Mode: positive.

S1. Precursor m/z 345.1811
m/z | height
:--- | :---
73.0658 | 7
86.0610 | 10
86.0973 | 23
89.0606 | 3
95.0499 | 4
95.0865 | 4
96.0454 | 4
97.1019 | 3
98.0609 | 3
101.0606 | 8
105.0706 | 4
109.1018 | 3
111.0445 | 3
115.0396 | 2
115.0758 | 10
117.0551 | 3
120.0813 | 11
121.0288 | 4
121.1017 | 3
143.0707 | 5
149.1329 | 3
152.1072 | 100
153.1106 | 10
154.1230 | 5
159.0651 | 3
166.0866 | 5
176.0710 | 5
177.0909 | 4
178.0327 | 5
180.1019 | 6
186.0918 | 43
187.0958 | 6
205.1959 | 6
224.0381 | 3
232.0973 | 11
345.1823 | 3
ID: Ion C19H25N2O4+, likely [M+H]+ of C19H24N2O4; structure open. Likely class: Carboxylic acids and derivatives. Observed at 8.1 min.

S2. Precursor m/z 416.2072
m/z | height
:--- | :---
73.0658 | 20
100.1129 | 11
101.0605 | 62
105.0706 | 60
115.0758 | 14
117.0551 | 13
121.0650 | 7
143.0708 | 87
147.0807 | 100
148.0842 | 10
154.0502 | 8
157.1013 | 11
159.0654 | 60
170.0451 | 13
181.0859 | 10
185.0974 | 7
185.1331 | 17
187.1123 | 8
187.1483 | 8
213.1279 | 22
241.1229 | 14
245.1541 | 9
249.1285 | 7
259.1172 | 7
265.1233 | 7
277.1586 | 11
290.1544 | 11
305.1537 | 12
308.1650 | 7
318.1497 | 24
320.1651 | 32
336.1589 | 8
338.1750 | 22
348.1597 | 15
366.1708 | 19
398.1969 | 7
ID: Neutral losses: C8H13NO5 to 213.1279. Tentatively CC=C(C=C(C)C=C(C)C=CC=C(C)C(=O)C1C(=O)NC2(O)CCOC12)C(=O)OC or a related isomer (C23H29NO6, [M+H]+). Observed at 8.1 min.
Possible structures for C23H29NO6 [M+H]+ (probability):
CC=C(C=C(C)C=C(C)C=CC=C(C)C(=O)C1C(=O)NC2(O)CCOC12)C(=O)OC (0.17)
not listed (0.83)

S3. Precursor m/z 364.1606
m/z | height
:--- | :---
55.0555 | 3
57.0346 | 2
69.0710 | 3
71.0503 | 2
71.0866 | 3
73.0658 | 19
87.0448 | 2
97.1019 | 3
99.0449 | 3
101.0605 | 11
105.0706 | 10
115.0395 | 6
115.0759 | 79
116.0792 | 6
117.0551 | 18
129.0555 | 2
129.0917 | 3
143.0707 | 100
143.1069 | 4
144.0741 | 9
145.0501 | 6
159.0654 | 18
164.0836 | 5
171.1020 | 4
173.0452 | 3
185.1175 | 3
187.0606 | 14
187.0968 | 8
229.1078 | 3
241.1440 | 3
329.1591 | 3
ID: Fragments with one fitting formula: 117.0551 C5H9O3+, 115.0759 C6H11O2+, 73.0658 C4H9O+. Formula candidates: C15H26NO9+ (score 0.85, explains 90%); C16H30NO4S2+ (score 0.09, explains 90%). The first would be C15H22O9 as [M+NH4]+. Observed at 8.1 min.

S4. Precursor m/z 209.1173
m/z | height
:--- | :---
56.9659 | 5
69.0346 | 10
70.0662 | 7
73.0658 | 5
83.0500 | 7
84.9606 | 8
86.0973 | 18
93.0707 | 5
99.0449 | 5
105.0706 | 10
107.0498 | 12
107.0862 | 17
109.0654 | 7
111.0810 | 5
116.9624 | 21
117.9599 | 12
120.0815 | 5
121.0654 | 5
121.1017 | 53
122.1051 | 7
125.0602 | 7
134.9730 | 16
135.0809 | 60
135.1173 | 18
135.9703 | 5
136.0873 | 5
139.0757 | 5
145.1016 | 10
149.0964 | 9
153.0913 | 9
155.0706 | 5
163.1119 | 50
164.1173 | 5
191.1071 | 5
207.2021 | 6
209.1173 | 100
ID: Neutral losses: CH2O2 to 163.1119, C2H4O2 to 149.0964, CH2O2 + H2O to 145.1016, C2H2O3 to 135.1173. Fragments with one fitting formula: 135.1173 C10H15+, 121.1017 C9H13+, 86.0973 C5H12N+. Commonly read as 86.0973 (leucine or isoleucine immonium), though other structures fit. Observed at 8.1 min.

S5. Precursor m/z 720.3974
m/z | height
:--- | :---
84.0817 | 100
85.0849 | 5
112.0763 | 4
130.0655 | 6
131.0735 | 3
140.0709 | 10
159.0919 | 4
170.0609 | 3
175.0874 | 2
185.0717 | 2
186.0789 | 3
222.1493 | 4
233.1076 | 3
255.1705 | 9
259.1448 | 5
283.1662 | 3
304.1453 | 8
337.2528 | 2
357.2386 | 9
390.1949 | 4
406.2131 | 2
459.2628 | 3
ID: Fragments with one fitting formula: 130.0655 C9H8N+, 84.0817 C5H10N+. Commonly read as 84.0817 (lysine or pipecolate immonium), though other structures fit. Observed at 8.1 min.

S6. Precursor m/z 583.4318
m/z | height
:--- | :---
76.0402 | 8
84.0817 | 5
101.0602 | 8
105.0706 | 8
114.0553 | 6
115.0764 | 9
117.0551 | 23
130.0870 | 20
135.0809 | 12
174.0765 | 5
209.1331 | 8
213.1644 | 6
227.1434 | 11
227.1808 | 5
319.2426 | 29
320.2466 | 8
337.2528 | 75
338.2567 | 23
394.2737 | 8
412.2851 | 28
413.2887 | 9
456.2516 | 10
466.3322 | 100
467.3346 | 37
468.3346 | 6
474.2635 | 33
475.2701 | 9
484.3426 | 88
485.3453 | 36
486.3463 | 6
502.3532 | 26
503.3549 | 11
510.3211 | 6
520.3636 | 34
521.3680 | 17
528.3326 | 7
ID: Fragments with one fitting formula: 130.0870 C6H12NO2+, 117.0551 C5H9O3+, 115.0764 C6H11O2+. Observed at 8.1 min.

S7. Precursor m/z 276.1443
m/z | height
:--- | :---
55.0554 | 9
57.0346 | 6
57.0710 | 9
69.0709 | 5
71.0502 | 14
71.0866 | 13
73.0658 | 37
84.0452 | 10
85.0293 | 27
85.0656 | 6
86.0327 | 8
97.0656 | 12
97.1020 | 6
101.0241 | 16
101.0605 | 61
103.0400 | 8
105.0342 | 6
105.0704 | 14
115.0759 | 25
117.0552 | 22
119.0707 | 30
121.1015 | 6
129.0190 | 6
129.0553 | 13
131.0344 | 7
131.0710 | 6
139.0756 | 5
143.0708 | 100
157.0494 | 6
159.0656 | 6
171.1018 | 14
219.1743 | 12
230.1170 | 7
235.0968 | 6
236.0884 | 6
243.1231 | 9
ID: Neutral losses: C8H13NO5 to 73.0658. Ion C12H22NO6+, likely [M+NH4]+ of C12H18O6; structure open. Observed at 8.1 min.

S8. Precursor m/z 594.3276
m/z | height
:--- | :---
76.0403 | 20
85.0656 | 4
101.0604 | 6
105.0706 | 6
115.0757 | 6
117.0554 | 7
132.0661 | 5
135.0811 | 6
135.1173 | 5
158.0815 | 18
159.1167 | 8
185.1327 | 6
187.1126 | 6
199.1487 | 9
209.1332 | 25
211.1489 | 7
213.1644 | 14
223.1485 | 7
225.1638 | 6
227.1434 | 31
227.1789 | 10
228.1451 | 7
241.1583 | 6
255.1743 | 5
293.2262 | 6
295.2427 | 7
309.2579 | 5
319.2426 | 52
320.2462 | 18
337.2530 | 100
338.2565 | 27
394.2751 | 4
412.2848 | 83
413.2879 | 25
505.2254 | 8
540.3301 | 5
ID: Fragments with one fitting formula: 159.1167 C12H15+, 117.0554 C5H9O3+, 76.0403 C2H6NO2+. Observed at 8.1 min.

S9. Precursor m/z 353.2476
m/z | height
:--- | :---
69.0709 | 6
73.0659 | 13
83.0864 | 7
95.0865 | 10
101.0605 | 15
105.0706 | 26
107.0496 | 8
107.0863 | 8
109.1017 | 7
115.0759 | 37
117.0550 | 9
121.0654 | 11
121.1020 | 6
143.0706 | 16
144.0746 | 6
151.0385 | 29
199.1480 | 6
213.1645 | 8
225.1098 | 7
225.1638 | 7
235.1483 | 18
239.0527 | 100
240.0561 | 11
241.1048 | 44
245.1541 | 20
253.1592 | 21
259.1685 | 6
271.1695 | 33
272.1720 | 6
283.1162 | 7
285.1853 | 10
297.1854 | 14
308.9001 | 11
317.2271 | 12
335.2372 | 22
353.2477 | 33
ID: Neutral losses: H2O to 335.2372, 2 H2O to 317.2271, C4H8 to 297.1854, C5H8 to 285.1853. Tentative composition C24H33O2+. This scan alone may not settle the call. Observed at 8.1 min.

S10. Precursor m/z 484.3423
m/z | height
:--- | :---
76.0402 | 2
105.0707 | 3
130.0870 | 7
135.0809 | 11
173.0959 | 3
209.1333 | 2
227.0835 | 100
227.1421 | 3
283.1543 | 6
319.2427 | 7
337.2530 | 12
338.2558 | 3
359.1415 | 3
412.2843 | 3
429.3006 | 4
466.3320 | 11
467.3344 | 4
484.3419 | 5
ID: Neutral losses: H2O to 466.3320. Fragments with one fitting formula: 130.0870 C6H12NO2+. Observed at 8.1 min.

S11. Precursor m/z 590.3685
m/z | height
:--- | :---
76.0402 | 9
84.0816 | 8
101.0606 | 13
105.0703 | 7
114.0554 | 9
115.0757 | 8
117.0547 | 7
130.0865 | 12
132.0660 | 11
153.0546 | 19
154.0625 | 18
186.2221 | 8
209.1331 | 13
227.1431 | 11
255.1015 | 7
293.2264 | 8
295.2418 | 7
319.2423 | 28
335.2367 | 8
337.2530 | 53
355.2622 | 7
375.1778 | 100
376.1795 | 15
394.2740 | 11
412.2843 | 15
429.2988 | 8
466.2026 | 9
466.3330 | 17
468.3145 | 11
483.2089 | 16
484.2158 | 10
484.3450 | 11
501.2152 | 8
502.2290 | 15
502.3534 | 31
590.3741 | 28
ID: Ion C33H52NO8+, likely [M+H]+ of C33H51NO8; structure open. Likely class: Steroids and steroid derivatives. Observed at 8.1 min.

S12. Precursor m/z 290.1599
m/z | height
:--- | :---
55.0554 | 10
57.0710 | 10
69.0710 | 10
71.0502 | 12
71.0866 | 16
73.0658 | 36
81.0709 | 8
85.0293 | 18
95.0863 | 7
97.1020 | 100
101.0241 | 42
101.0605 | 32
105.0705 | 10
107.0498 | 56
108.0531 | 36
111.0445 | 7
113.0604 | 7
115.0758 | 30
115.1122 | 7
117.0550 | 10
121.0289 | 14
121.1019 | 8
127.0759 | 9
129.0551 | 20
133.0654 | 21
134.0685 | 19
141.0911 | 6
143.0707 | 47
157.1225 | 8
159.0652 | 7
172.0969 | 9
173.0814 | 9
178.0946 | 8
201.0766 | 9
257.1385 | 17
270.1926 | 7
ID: Ion C13H24NO6+, likely [M+NH4]+ of C13H20O6; structure open. Observed at 8.1 min.

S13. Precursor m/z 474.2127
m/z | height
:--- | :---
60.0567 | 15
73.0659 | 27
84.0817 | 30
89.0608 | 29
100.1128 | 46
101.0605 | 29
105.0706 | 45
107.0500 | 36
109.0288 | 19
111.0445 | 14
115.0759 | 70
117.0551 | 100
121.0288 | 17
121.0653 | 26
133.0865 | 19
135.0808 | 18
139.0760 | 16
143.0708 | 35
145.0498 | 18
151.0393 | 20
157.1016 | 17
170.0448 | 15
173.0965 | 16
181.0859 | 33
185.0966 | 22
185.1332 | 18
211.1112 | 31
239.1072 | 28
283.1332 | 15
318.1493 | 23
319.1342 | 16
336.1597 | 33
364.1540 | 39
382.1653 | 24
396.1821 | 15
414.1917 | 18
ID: Neutral losses: C2H4O2 to 414.1917. Ion C25H32NO8+, likely [M+H]+ of C25H31NO8; structure open. Observed at 8.2 min.

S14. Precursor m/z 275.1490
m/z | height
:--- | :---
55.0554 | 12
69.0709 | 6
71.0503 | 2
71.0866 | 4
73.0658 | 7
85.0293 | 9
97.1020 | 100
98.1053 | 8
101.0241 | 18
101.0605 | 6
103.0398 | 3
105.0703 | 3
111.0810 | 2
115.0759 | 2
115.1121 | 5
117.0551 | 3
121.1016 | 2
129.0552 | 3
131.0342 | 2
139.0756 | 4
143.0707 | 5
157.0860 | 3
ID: Ion C13H23O6+, likely [M+H]+ of C13H22O6; structure open. Observed at 8.2 min.

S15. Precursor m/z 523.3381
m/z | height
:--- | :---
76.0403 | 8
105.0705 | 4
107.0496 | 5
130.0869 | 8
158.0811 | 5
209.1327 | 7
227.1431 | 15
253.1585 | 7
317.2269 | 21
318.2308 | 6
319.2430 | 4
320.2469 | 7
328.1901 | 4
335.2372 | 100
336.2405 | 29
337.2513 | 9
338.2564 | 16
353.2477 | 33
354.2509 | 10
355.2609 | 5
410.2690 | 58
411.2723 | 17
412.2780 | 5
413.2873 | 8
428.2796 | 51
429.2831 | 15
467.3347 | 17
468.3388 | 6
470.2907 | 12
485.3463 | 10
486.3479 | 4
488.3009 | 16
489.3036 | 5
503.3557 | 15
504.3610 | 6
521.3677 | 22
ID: Ion C28H47N2O7+, likely [M+NH4]+ of C28H43NO7; structure open. Observed at 8.2 min.

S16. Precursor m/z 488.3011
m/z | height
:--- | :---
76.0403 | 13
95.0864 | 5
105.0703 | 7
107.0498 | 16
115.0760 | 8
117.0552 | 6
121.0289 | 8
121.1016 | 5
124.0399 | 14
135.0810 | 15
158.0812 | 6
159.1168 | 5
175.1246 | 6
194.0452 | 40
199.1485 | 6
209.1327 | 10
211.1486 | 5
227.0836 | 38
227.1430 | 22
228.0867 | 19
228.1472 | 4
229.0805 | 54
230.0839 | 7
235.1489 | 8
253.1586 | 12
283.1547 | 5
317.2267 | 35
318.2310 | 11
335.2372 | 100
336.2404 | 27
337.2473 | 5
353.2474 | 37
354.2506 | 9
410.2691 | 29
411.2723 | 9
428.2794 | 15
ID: Fragments with one fitting formula: 124.0399 C6H6NO2+, 107.0498 C7H7O+, 76.0403 C2H6NO2+. Observed at 8.2 min.

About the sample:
Organism or sample type: Fusarium fujikuroi
MS platform: Q Exactive
Study design: Fusarium fujikuroi was grown in high- or low-nitrogen ICI medium, with or without conditioned medium from Ralstonia solanacearum GMI1000 or its ralsolamycin-deficient ΔrmyA mutant. The study asks how the bacterial lipopeptide ralsolamycin changes fungal secondary metabolite production.
Treatment: unconditioned medium control
Material: culture extract
Medium: high-nitrogen ICI medium (60 mM NH4NO3)
Study: Fusarium
Accession: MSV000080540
